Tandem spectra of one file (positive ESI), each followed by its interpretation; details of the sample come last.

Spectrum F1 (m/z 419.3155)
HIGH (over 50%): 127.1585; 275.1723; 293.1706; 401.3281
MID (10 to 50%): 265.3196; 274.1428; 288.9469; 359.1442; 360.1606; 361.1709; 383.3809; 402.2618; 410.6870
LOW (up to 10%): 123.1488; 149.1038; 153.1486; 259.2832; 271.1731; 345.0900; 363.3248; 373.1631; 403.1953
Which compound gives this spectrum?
Tentative composition C26H43O4+. This scan alone may not settle the call. Some main peaks are unassigned, so the spectrum may be mixed. Eluted at 35.9 min.

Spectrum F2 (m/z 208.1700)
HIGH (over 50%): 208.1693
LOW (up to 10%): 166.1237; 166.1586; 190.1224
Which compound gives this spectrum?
Tentative composition C13H22NO+. Eluted at 37.8 min.
Fragment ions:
  166.1237: C10H16NO+ loss of C3H6
  166.1586: C11H20N+ loss of C2H2O
  208.1693: C13H22NO+ (precursor)

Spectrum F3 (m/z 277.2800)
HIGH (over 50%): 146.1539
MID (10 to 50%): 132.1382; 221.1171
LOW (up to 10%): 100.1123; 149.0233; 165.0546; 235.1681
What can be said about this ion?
Formula: undetermined. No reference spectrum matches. Eluted at 37.7 min.

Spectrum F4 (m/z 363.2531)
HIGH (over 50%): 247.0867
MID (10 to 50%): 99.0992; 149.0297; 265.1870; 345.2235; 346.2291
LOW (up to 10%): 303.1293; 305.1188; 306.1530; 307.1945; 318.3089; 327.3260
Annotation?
Composition C22H35O4+; not identified further. This scan alone may not settle the call. Some main peaks are unassigned, so the spectrum may be mixed. Eluted at 36.4 min.

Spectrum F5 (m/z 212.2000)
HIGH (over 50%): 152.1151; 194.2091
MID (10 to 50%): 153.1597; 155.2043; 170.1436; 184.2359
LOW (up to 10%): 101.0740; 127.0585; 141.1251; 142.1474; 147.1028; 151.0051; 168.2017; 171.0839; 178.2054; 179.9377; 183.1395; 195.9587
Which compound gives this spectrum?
Tentative composition C13H26NO+. This scan alone may not settle the call. Some main peaks are unassigned, so the spectrum may be mixed. Eluted at 36.2 min.

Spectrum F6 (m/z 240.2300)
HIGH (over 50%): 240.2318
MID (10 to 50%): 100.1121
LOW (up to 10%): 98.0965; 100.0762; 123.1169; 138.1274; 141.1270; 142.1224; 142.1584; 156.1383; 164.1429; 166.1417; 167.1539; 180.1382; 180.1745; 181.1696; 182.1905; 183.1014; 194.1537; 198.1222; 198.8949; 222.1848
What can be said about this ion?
Ion C15H30NO+, likely [M+H]+ of C15H29NO; structure open. Eluted at 35.9 min.
Fragment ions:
  98.0965: C6H12N+
  100.0762: C5H10NO+
  100.1121: C6H14N+
  123.1169: C9H15+
  138.1274: C9H16N+
  141.1270: C9H17O+ loss of C6H13N
  142.1224: C8H16NO+ loss of C7H14
  142.1584: C9H20N+ loss of C6H10O
  156.1383: C9H18NO+ loss of C6H12
  180.1745: C12H22N+ loss of C3H8O
  182.1905: C12H24N+ loss of C3H6O
  240.2318: C15H30NO+ (precursor)

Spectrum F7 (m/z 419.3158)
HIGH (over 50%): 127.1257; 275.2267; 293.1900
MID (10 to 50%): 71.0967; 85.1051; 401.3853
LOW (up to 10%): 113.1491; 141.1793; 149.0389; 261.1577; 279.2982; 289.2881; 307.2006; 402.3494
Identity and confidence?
Tentative composition C26H43O4+. This scan alone may not settle the call. Some main peaks are unassigned, so the spectrum may be mixed. Eluted at 36.9 min.

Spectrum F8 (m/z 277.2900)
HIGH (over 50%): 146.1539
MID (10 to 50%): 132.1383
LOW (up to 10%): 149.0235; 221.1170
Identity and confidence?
Formula: undetermined. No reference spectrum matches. Eluted at 36.6 min.

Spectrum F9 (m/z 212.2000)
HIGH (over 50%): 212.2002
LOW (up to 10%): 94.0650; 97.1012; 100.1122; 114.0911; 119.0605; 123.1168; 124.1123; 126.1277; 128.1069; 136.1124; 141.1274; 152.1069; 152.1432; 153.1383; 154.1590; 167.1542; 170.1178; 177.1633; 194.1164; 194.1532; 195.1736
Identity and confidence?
Tentative composition C13H26NO+. Eluted at 37.3 min.
Fragment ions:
  94.0650: C6H8N+
  97.1012: C7H13+
  100.1122: C6H14N+
  114.0911: C6H12NO+ loss of C7H14
  123.1168: C9H15+ loss of C4H11NO
  124.1123: C8H14N+ loss of C5H12O
  126.1277: C8H16N+ loss of C5H10O
  128.1069: C7H14NO+ loss of C6H12
  141.1274: C9H17O+ loss of C4H9N
  152.1432: C10H18N+ loss of C3H8O
  154.1590: C10H20N+ loss of C3H6O
  177.1633: C13H21+ loss of H2O + NH3
  195.1736: C13H23O+ loss of NH3
  212.2002: C13H26NO+ (precursor)

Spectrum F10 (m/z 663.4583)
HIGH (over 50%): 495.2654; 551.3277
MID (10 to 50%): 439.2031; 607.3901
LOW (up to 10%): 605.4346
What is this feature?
[M+H]+ of C42H63O4P, probably Tris(2,4-di-tert-butylphenyl)phosphate, CC(C)(C)c1ccc(OP(=O)(Oc2ccc(C(C)(C)C)cc2C(C)(C)C)Oc2ccc(C(C)(C)C)cc2C(C)(C)C)c(C(C)(C)C)c1. Class: Organic phosphoric acids and derivatives. Eluted at 36.0 min.
Fragment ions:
  439.2031: C26H32O4P+
  495.2654: C30H40O4P+
  551.3277: C34H48O4P+
  607.3901: C38H56O4P+ loss of C4H8
Ranked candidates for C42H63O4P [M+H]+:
  Tris(2,4-di-tert-butylphenyl)phosphate, CC(C)(C)c1ccc(OP(=O)(Oc2ccc(C(C)(C)C)cc2C(C)(C)C)Oc2ccc(C(C)(C)C)cc2C(C)(C)C)c(C(C)(C)C)c1 0.80
  tris(3,5-ditert-butylphenyl) phosphate, CC(C)(C)c1cc(OP(=O)(Oc2cc(C(C)(C)C)cc(C(C)(C)C)c2)Oc2cc(C(C)(C)C)cc(C(C)(C)C)c2)cc(C(C)(C)C)c1 0.04
  something else 0.16

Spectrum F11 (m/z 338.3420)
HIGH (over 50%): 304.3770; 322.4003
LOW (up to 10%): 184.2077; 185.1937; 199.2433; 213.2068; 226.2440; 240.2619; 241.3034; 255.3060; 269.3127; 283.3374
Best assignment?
Tentative composition C22H44NO+. This scan alone may not settle the call. Some main peaks are unassigned, so the spectrum may be mixed. Eluted at 36.9 min.

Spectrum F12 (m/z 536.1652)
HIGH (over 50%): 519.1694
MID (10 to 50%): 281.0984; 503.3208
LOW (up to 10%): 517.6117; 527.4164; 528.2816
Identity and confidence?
Likely siloxane background ion. This scan alone may not settle the call. Eluted at 37.5 min.

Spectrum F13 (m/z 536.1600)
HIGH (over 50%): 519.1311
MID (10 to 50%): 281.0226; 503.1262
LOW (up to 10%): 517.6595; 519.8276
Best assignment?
Likely siloxane background ion. This scan alone may not settle the call. Eluted at 36.3 min.

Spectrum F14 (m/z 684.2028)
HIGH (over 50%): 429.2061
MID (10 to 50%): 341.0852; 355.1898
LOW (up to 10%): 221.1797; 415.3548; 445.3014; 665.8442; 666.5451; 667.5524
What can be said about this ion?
Likely siloxane background ion. This scan alone may not settle the call. Eluted at 36.3 min.

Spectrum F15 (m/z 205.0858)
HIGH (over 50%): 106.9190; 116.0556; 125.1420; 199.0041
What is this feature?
Tentative composition C12H13O3+. Eluted at 37.5 min.

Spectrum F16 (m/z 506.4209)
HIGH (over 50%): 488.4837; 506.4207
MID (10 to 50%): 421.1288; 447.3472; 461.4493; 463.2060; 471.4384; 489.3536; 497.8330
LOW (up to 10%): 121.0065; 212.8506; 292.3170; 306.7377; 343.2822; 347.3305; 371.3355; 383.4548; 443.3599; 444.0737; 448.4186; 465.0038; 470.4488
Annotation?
Tentative composition C31H56NO4+. This scan alone may not settle the call. Some main peaks are unassigned, so the spectrum may be mixed. Eluted at 37.7 min.

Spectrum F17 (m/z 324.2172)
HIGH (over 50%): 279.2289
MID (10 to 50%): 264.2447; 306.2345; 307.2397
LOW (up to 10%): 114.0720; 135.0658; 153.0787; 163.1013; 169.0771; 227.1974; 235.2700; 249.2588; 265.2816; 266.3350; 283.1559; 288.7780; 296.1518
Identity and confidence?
Tentative composition C18H30NO4+. This scan alone may not settle the call. Eluted at 37.4 min.

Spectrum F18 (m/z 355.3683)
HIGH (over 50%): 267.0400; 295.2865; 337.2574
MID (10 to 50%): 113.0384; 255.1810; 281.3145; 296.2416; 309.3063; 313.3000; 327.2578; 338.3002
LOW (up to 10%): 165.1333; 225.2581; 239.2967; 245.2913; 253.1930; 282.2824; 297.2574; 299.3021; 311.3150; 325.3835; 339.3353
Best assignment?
Likely siloxane background ion. This scan alone may not settle the call. Eluted at 37.3 min.

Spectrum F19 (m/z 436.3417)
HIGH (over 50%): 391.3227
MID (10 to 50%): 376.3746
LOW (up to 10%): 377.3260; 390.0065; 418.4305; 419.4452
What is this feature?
Tentative composition C26H46NO4+. Eluted at 37.3 min.
Fragment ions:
  391.3227: C25H43O3+ loss of CH3NO
Ranked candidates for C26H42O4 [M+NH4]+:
  Maxacalcitol, C=C1C(=CC=C2CCCC3(C)C2CCC3C(C)OCCC(C)(C)O)CC(O)CC1O 0.30
  CC(=O)OC1CCC2(C)C(CCC3C2CCC2(C)C(C(C)CCC(=O)O)CCC32)C1 0.03
  something else 0.67

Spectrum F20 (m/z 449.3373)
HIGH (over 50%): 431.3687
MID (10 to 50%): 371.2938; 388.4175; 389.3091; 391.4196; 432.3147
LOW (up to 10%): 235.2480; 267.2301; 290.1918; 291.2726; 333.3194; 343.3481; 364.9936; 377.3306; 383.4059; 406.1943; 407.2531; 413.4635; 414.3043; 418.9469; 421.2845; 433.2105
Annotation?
Tentative composition C26H45N2O4+. Eluted at 35.8 min.

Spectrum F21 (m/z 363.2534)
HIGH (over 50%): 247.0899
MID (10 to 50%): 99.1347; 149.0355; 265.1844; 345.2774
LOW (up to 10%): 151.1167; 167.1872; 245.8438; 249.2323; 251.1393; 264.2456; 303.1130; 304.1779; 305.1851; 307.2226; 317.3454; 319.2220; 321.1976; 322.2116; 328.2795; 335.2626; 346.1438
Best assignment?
Composition C22H35O4+; not identified further. This scan alone may not settle the call. Some main peaks are unassigned, so the spectrum may be mixed. Eluted at 37.5 min.

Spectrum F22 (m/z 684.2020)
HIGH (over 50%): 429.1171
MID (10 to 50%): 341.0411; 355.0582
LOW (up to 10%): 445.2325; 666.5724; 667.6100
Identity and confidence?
Likely siloxane background ion. This scan alone may not settle the call. Eluted at 37.4 min.

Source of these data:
Organism or sample type: Mus musculus; MERS coronavirus
MS platform: LTQ Orbitrap Velos
Treatment: icMERS-CoV MA1 infection, 5x10^4 pfu
Time: day 7
Method: lipidomics LC-MS/MS positive mode, LTQ Orbitrap Velos, HSS T3
Material: lung
Strain: C57BL/6J-hDPP4
Dose: 5x10^4 pfu
Title: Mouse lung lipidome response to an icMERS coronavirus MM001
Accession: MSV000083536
